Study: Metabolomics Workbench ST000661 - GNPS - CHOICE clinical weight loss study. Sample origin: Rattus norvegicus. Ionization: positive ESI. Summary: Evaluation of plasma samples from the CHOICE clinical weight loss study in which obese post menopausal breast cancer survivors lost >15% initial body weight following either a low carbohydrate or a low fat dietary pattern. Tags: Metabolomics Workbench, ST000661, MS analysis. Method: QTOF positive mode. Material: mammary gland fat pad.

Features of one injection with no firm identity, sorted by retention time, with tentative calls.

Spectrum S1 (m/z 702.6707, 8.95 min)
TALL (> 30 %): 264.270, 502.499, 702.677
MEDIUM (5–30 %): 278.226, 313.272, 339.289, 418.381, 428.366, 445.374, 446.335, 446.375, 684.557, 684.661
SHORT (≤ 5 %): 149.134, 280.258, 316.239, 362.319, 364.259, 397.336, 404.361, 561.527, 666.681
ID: Precursor loses H2O to 684.661. Tentative formulas, best first: C46H88NO3+ (70% of fragment height). Top candidate: [M+H]+ of C46H87NO3. Under C46H88NO3+: main product ions: 684.661 C46H86NO2+, 561.527 C37H69O3+, 502.499 C34H64NO+, 339.289 C21H39O3+, 313.272 C19H37O3+, 264.270 C18H34N+.

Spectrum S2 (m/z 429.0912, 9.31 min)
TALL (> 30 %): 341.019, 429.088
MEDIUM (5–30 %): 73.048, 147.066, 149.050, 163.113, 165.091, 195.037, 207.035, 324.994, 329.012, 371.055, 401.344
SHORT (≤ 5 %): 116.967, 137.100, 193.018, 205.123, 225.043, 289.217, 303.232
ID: Reads as siloxane background ion. Estimated probability 0.95.

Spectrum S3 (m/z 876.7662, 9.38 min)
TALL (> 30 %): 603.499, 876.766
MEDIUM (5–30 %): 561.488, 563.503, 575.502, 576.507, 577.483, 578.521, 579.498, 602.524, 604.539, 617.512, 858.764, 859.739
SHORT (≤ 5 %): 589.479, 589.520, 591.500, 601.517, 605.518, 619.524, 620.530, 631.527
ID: Precursor loses NH3 to 859.739. Peaks explained: 617.512 C39H69O5+, 603.499 C38H67O5+, 579.498 C36H67O5+, 577.483 C36H65O5+, 575.502 C37H67O4+, 563.503 C36H67O4+. Likely formula C54H98O7 ([M+NH4]+, ion C54H102NO7+). Estimated probability 0.95.

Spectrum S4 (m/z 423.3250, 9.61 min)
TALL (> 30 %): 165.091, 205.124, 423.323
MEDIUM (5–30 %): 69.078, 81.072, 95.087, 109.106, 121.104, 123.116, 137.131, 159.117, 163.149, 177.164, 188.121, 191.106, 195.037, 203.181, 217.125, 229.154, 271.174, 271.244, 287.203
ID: Peaks explained: 205.124 C13H17O2+, 203.181 C15H23+, 191.106 C12H15O2+, 165.091 C10H13O2+, 163.149 C12H19+, 123.116 C9H15+. Likely formula C29H42O2 ([M+H]+, ion C29H43O2+). Class: Prenol lipids. Estimated probability 0.73.
Ranked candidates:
CC(C)=CCCC(C)=CC=CC(C)=CCCC1(C)CCc2c(C)c(O)c(C)c(C)c2O1 as [M+H]+ (0.23)
Vatiquinone, CC(C)=CCCC(C)=CCCC(C)=CCCC(C)(O)CCC1=C(C)C(=O)C(C)=C(C)C1=O as [M+H-H2O]+ (0.05)
other (0.72)

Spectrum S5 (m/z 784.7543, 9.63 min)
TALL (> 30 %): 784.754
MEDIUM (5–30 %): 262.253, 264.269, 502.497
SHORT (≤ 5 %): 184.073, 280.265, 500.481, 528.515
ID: Tentative composition C52H98NO3+. Another ion of the same compound would help confirm this. Estimated probability 0.53.

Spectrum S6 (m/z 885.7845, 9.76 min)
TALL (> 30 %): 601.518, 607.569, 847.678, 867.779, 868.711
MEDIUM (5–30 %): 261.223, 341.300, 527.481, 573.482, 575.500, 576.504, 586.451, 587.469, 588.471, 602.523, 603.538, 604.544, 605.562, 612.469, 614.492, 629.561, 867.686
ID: Precursor loses H2O to 867.779. Assigned ions: 867.779 C57H103O5+, 607.569 C39H75O4+, 601.518 C39H69O4+, 261.223 C18H29O+. Tentative composition C57H105O6+. Estimated probability 0.51.

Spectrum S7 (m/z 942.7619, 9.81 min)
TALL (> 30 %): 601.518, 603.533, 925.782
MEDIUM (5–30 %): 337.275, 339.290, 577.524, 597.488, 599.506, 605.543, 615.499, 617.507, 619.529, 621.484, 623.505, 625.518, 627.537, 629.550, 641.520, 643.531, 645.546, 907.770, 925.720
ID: Likely formula C61H96O6 ([M+NH4]+, ion C61H100NO6+). Class: Glycerolipids. A better scan would help confirm this. Estimated probability 0.86.

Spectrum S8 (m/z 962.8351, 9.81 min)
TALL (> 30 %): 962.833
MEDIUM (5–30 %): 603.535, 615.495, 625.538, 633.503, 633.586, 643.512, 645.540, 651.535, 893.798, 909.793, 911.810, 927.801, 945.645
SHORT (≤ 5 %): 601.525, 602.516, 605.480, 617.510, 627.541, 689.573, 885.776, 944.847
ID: Precursor loses H2O + NH3 to 927.801. Fragments: 927.801 C59H107O7+, 643.512 C37H71O8+, 633.586 C41H77O4+, 603.535 C39H71O4+. Tentative composition C59H112NO8+.

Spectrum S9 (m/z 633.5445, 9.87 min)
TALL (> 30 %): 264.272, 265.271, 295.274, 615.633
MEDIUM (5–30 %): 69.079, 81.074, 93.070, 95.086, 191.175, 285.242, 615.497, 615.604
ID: Fragments with one fitting formula: 95.086 C7H11+, 93.070 C7H9+.

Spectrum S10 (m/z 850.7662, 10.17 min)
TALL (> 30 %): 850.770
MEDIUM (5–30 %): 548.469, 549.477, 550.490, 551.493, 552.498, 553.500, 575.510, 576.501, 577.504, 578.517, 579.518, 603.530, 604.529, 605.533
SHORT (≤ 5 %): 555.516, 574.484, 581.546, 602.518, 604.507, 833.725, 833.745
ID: Precursor loses NH3 to 833.745. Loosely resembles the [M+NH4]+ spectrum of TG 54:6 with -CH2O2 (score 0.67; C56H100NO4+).

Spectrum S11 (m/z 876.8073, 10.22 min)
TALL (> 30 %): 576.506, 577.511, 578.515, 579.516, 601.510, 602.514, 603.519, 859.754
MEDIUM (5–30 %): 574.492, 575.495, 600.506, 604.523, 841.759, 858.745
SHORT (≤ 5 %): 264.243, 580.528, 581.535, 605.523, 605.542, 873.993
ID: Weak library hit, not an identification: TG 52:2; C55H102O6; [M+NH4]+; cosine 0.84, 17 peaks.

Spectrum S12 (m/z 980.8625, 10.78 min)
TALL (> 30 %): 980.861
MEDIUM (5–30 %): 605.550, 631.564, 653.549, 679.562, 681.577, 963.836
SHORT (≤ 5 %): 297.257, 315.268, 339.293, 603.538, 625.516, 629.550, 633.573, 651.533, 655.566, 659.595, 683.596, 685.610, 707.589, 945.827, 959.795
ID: Precursor loses NH3 to 963.836. Tentative composition C63H112NO6+.

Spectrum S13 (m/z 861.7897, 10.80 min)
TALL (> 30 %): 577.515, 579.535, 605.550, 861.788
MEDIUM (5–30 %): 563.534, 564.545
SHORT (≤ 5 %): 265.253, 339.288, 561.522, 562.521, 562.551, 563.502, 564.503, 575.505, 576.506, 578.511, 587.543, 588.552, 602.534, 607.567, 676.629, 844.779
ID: Likely formula C55H104O6 ([M+H]+, ion C55H105O6+). A better scan would help confirm this. Estimated probability 0.91.

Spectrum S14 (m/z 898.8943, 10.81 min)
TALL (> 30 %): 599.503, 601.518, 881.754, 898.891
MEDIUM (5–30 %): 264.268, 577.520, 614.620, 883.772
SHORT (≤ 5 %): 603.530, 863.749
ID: Tentative composition C60H116NO3+. The call may need more than this one scan.

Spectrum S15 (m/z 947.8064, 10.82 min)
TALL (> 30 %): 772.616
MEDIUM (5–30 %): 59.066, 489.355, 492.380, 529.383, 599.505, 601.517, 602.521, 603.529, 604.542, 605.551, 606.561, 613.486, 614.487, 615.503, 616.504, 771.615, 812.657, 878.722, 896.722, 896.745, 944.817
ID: Ion formula C60H108NaO6+; adduct and structure open. Another ion of the same compound would help confirm this. Estimated probability 0.95.

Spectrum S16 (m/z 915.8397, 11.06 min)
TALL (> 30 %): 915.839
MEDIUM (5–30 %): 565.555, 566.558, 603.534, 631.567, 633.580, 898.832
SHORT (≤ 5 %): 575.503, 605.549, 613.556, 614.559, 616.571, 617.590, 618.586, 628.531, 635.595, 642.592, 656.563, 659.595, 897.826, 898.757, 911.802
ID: Precursor loses H2O to 897.826. Tentative composition C59H111O6+. Another ion of the same compound would help confirm this. Estimated probability 0.51.

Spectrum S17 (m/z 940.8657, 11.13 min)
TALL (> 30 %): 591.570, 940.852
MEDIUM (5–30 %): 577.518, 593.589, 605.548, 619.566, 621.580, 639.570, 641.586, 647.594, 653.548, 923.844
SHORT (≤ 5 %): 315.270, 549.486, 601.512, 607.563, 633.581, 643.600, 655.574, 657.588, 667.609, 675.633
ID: Precursor loses NH3 to 923.844. Tentative composition C61H114NO5+. Another ion of the same compound would help confirm this. Estimated probability 0.68.

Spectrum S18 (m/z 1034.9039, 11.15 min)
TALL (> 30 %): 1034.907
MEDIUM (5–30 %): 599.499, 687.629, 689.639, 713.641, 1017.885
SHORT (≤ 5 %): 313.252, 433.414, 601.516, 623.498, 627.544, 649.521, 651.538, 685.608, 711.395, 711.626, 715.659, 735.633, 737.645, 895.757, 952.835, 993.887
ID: Assigned ions: 1017.885 C67H117O6+, 713.641 C47H85O4+, 687.629 C45H83O4+. Tentative composition C67H120NO6+. Estimated probability 0.68.

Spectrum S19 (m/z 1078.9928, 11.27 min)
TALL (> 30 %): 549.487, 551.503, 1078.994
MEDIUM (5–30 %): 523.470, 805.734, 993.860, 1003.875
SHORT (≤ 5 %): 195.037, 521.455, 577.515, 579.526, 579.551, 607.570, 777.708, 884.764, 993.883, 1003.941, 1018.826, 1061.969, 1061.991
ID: Main product ions: 1061.969 C67H129O8+, 805.734 C51H97O6+. Tentative composition C67H132NO8+.

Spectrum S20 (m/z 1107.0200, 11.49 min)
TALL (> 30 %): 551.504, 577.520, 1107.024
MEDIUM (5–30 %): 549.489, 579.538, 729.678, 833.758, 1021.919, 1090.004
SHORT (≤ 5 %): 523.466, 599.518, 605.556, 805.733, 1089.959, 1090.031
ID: Fragment formulas: 1090.004 C69H133O8+, 833.758 C53H101O6+, 805.733 C51H97O6+. Tentative composition C69H136NO8+.

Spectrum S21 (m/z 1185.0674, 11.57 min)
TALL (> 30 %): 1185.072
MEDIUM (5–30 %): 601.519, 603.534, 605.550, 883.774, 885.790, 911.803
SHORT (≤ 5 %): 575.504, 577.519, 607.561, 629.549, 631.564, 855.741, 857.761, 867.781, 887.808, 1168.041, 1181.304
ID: Precursor loses NH3 to 1168.041. Tentative composition C75H140NO8+. What was isolated is the M+2 isotope of that ion.

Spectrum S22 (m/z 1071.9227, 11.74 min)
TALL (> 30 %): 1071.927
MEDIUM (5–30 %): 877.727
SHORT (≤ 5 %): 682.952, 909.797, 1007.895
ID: Tentative composition C69H124NaO6+.
